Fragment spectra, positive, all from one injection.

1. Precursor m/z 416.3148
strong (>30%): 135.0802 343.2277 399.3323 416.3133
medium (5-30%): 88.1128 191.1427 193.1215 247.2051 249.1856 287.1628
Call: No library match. No formula scored well. Fragments with one fitting formula: 135.0802 C9H11O+. tR 258 s.

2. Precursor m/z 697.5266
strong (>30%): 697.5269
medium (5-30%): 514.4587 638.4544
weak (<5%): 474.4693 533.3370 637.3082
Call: Tentative composition C37H75N2NaO6P+. This scan alone may not settle the call. tR 317 s.

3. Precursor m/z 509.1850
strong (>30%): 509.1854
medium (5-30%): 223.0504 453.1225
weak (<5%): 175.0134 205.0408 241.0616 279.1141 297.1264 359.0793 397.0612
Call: Likely metal adduct ion. (p = 0.66). tR 285 s.

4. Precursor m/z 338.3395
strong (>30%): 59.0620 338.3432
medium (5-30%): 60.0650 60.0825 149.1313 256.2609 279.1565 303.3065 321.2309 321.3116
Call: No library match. No formula scored well. Neutral losses: NH3 to 321.3116. tR 242 s.

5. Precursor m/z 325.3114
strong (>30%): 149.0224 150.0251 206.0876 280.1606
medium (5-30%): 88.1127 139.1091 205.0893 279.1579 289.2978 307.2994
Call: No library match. No formula scored well. Neutral losses: H2O to 307.2994. Fragments with one fitting formula: 88.1127 C5H14N+. tR 245 s.

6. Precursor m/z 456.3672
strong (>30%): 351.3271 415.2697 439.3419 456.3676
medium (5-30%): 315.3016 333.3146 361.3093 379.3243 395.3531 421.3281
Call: C26H50NO5+; most likely C26H46O5 as [M+NH4]+. No structure assigned. This scan alone may not settle the call. (p = 0.82). tR 237 s.
Structure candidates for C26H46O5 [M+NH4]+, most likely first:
- CCCCCCCCCCCCCCCCCC=C1CC(CO)(COC(C)=O)OC1=O: 37%
- not listed: 63%
Peaks:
- 456.3676 precursor
- 439.3419 C26H47O5+ loss of NH3
- 421.3281 C26H45O4+ loss of H2O + NH3
- 361.3093 C24H41O2+ loss of C2H9NO3
- 333.3146 C23H41O+

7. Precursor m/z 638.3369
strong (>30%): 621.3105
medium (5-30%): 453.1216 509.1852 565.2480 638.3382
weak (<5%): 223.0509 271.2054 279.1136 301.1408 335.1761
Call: Tentative composition C33H54NO7P2+. (p = 0.59). tR 274 s.
Structure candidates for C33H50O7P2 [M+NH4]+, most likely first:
- CC(C)(C)c1ccc(OP2OCC3(CO2)COP(=O)(Oc2ccc(C(C)(C)C)cc2C(C)(C)C)OC3)c(C(C)(C)C)c1: 39%
- not listed: 61%
Peaks:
- 638.3382 precursor
- 621.3105 C33H51O7P2+ loss of NH3
- 565.2480 C29H43O7P2+ loss of C4H11N
- 509.1852 C25H35O7P2+
- 453.1216 C21H27O7P2+
- 335.1761 C19H28O3P+

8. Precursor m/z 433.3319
strong (>30%): 433.3258
medium (5-30%): 71.0862 85.1013 141.1624 149.0222 275.1650 289.1808
weak (<5%): 57.0704 127.1486 416.2105
Call: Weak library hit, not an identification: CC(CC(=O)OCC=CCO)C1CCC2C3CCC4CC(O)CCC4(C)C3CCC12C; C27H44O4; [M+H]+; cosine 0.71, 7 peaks. No formula scored well. Fragments with one fitting formula: 141.1624 C10H21+, 127.1486 C9H19+, 85.1013 C6H13+, 71.0862 C5H11+, 57.0704 C4H9+. tR 307 s.

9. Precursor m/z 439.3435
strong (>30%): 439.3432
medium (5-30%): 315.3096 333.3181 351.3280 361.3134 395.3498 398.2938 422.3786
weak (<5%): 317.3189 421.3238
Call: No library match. No formula scored well. tR 240 s.

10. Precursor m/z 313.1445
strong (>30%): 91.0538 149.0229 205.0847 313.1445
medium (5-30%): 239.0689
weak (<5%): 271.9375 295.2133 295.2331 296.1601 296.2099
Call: [M+H]+ of C19H20O4; probably Benzyl butyl phthalate, CCCCOC(=O)c1ccccc1C(=O)OCc1ccccc1 or a near isomer. Likely class: Benzene and substituted derivatives. (p = 0.81). tR 311 s.
Structure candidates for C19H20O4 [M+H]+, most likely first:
- Benzyl butyl phthalate, CCCCOC(=O)c1ccccc1C(=O)OCc1ccccc1: 45%
- not listed: 55%
Peaks:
- 313.1445 precursor
- 239.0689 C15H11O3+ loss of C4H10O
- 205.0847 C12H13O3+
- 149.0229 C8H5O3+
- 91.0538 C7H7+

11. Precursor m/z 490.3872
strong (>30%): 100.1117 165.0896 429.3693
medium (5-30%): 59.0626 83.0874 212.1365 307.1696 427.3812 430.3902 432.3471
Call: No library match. Formula candidates: C30H52NO4+ (score 0.45, explains 48%). Fragments with one fitting formula: 100.1117 C6H14N+. tR 327 s.

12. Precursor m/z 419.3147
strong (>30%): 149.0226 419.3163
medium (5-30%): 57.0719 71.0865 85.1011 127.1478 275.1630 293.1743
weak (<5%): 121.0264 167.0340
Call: [M+H]+ of C26H42O4; probably Diisononyl phthalate, CC(C)CCCCCCOC(=O)c1ccccc1C(=O)OCCCCCCC(C)C or a near isomer. Likely class: Benzene and substituted derivatives. (p = 0.76). tR 289 s.
Structure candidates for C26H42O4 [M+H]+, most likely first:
- Diisononyl phthalate, CC(C)CCCCCCOC(=O)c1ccccc1C(=O)OCCCCCCC(C)C: 76%
- Bis(3,5,5-trimethylhexyl) phthalate, CC(CCOC(=O)c1ccccc1C(=O)OCCC(C)CC(C)(C)C)CC(C)(C)C: 8%
- not listed: 16%
Peaks:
- 419.3163 precursor
- 293.1743 C17H25O4+
- 275.1630 C17H23O3+
- 167.0340 C8H7O4+
- 149.0226 C8H5O3+
- 127.1478 C9H19+
- 85.1011 C6H13+

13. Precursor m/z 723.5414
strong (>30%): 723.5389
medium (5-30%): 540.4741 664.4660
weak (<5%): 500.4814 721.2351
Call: A weak lead: SM 34:2;O2, C39H77N2O6P, [M+Na]+. (p = 0.55). tR 322 s.
Peaks:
- 723.5389 precursor
- 664.4660 C36H68NNaO6P+ loss of C3H9N

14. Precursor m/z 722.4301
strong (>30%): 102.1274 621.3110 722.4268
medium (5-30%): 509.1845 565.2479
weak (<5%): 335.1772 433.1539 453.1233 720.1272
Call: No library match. Formula candidates: C35H64NO14+ (score 0.32, explains 95%). Fragments with one fitting formula: 102.1274 C6H16N+. tR 287 s.

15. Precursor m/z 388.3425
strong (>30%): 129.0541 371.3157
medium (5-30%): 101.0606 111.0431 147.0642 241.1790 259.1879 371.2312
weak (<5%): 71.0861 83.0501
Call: Likely Di(2-ethylhexyl) adipate, CCCCC(CC)COC(=O)CCCCC(=O)OCC(CC)CCCC (C22H42O4, [M+NH4]+). Likely class: Fatty Acyls. (p = 0.85). tR 255 s.
Structure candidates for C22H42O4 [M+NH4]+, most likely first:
- Di(2-ethylhexyl) adipate, CCCCC(CC)COC(=O)CCCCC(=O)OCC(CC)CCCC: 85%
- Dioctyl adipate, CCCCCCCCOC(=O)CCCCC(=O)OCCCCCCCC: 7%
- not listed: 8%
Peaks:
- 371.3157 C22H43O4+ loss of NH3
- 147.0642 C6H11O4+
- 129.0541 C6H9O3+
- 111.0431 C6H7O2+

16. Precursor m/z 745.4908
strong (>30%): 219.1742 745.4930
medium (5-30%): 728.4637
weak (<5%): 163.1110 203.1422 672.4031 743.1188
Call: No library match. Formula candidates: C49H65N2O4+ (score 0.22, explains 95%). Neutral losses: NH3 to 728.4637. tR 254 s.

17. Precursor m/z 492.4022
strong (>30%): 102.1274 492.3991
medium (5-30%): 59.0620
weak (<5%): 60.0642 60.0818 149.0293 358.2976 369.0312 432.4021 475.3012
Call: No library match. Formula candidates: C30H54NO4+ (score 0.11, explains 37%). Fragments with one fitting formula: 102.1274 C6H16N+. tR 307 s.

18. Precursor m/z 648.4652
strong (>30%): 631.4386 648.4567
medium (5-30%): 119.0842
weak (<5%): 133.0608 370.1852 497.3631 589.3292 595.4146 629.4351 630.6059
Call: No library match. No formula scored well. Neutral losses: NH3 to 631.4386. Fragments with one fitting formula: 119.0842 C9H11+. tR 324 s.

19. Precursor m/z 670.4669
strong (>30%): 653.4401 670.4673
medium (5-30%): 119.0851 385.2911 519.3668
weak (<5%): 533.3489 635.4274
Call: C40H64NO7+; most likely C40H60O7 as [M+NH4]+. No structure assigned. (p = 0.78). tR 324 s.
Structure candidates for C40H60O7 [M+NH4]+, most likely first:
- CCCCCCCCCCCCCCCCCC(=O)OCC(O)C1OC(c2ccc(C)cc2)OC2COC(c3ccc(C)cc3)OC21: 30%
- CCCCCCCCCCCCCCCCCC(=O)OCC(O)C1OC(c2ccc(C)c(C)c2)OC2COC(c3ccccc3)OC21 (in silico): 3%
- CCCCCCCCCCCCCCCC(=O)OCC(O)C1OC(c2ccc(CC)cc2)OC2COC(c3ccc(CC)cc3)OC21 (in silico): 3%
- not listed: 64%
Peaks:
- 670.4673 precursor
- 653.4401 C40H61O7+ loss of NH3
- 519.3668 C31H51O6+
- 119.0851 C9H11+

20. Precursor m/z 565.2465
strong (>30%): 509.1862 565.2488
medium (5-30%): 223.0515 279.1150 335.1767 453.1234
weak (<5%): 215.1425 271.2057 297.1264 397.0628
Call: Tentative composition C29H43O7P2+. (p = 0.58). tR 285 s.
Peaks:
- 565.2488 precursor
- 509.1862 C25H35O7P2+ loss of C4H8
- 453.1234 C21H27O7P2+
- 271.2057 C19H27O+
- 223.0515 C11H12O3P+

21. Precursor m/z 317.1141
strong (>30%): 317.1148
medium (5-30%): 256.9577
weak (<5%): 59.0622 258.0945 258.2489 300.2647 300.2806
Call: Tentative composition C16H22KO4+. This ion alone may not settle the call. tR 317 s.

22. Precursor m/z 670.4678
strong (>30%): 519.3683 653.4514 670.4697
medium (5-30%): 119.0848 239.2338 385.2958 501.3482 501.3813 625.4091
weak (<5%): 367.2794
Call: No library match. No formula scored well. Neutral losses: C2H7N to 625.4091. Fragments with one fitting formula: 119.0848 C9H11+. tR 302 s.

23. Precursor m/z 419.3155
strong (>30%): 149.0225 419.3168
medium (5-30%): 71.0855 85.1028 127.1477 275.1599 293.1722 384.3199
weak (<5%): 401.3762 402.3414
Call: C26H43O4+; most likely C26H42O4 as [M+H]+. No structure assigned. Likely class: Benzene and substituted derivatives. This scan alone may not settle the call. (p = 0.80). tR 268 s.
Structure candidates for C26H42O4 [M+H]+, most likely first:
- Diisononyl phthalate, CC(C)CCCCCCOC(=O)c1ccccc1C(=O)OCCCCCCC(C)C: 12%
- bis(4,5,5-trimethylhexyl) benzene-1,2-dicarboxylate, CC(CCCOC(=O)c1ccccc1C(=O)OCCCC(C)C(C)(C)C)C(C)(C)C: 8%
- bis(4,5-dimethylheptyl) benzene-1,2-dicarboxylate, CCC(C)C(C)CCCOC(=O)c1ccccc1C(=O)OCCCC(C)C(C)CC: 6%
- bis(2,6-dimethylheptyl) benzene-1,2-dicarboxylate, CC(C)CCCC(C)COC(=O)c1ccccc1C(=O)OCC(C)CCCC(C)C: 6%
- bis(4,6-dimethylheptyl) benzene-1,2-dicarboxylate, CC(C)CC(C)CCCOC(=O)c1ccccc1C(=O)OCCCC(C)CC(C)C: 6%
- not listed: 62%
Peaks:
- 419.3168 precursor
- 293.1722 C17H25O4+
- 149.0225 C8H5O3+
- 127.1477 C9H19+
- 71.0855 C5H11+

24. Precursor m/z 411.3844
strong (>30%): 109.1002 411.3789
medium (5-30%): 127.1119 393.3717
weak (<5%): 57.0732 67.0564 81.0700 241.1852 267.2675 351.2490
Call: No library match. Formula candidates: C26H51O3+ (score 0.95, explains 56%). Top candidate: [M+H]+ of C26H50O3. Under C26H51O3+: fragments: 393.3717 C26H49O2+, 267.2675 C18H35O+, 127.1119 C8H15O+, 109.1002 C8H13+, 81.0700 C6H9+. Neutral losses: H2O to 393.3717. tR 276 s.

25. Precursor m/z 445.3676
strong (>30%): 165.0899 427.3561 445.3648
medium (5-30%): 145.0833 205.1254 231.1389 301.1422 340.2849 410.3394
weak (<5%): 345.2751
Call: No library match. Formula candidates: C29H49O3+ (score 0.91, explains 36%). Under C29H49O3+: fragments: 427.3561 C29H47O2+, 165.0899 C10H13O2+. Neutral losses: H2O to 427.3561. tR 247 s.

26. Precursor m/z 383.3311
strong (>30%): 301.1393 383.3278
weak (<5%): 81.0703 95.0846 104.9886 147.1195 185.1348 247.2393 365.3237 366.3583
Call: Tentative composition C27H43O+. The call may need more than this one scan. tR 276 s.

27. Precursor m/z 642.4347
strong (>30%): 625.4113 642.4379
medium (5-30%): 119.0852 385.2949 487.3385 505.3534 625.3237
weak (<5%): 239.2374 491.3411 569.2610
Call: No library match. Formula candidates: C38H60NO7+ (score 0.82, explains 67%). Under C38H60NO7+: main product ions: 625.4113 C38H57O7+, 487.3385 C30H47O5+, 385.2949 C22H41O5+, 119.0852 C9H11+. tR 279 s.

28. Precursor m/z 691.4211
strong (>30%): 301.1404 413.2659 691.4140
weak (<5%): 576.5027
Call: Tentative composition C40H60NaO8+. This scan alone may not settle the call. (p = 0.53). tR 238 s.
Peaks:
- 691.4140 precursor
- 301.1404 C16H22NaO4+

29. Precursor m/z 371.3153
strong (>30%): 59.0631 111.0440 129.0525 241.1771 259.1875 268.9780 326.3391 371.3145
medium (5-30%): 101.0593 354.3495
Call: The ion is C22H43O4+. This scan alone may not settle the call. Some main peaks are unassigned, so the spectrum may be mixed. tR 247 s.

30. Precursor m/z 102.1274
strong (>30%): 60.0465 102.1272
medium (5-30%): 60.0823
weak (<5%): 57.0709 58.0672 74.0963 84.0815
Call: Tentative composition C6H16N+. tR 316 s.

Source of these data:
Sample origin: Mus musculus
Sample metadata: time: 24 weeks of age; treatment: high-fat diet; strain: C57BL/6; material: sciatic nerve
Study: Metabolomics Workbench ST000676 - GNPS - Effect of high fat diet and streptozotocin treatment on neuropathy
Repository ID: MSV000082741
